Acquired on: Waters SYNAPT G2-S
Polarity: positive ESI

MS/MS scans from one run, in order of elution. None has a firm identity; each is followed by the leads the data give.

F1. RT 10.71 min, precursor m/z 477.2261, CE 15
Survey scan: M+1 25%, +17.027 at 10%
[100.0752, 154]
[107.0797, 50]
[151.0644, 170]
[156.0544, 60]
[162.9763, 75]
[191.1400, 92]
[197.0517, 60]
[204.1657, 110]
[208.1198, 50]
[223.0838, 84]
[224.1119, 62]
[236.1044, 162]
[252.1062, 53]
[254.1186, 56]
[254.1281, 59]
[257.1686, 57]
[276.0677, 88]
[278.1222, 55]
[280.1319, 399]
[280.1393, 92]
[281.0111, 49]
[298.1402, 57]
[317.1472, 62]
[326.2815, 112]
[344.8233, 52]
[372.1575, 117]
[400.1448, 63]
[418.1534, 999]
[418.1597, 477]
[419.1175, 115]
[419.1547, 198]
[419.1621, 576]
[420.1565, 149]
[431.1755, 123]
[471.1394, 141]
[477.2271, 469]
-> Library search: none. No formula scored well. Mass differences fit C3H9N to 418.1534. Fragments with one fitting formula: 107.0797 C3H11N2O2+.

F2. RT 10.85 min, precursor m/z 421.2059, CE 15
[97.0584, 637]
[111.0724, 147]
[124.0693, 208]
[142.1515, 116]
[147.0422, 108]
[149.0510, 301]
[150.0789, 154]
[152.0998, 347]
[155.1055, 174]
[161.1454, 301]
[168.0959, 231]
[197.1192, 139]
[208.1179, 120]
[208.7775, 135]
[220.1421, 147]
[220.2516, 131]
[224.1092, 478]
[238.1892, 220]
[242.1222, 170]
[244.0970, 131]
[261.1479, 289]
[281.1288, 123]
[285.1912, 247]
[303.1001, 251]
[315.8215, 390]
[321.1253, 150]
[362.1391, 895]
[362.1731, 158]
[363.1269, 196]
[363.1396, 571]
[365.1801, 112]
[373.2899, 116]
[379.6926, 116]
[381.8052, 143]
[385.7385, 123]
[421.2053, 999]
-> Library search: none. No formula scored well.

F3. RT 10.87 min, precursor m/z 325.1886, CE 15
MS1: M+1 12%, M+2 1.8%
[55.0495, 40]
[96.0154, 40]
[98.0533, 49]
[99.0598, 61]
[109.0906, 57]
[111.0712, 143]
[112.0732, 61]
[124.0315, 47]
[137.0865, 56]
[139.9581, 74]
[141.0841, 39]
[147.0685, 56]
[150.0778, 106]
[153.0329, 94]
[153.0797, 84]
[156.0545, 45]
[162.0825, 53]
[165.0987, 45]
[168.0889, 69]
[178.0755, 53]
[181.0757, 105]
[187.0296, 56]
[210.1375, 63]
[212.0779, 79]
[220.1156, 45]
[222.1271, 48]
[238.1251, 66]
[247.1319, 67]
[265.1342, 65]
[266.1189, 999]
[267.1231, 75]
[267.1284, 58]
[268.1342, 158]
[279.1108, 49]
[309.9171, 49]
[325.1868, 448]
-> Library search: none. Formula candidates: C20H25N2O2+, score 0.30.
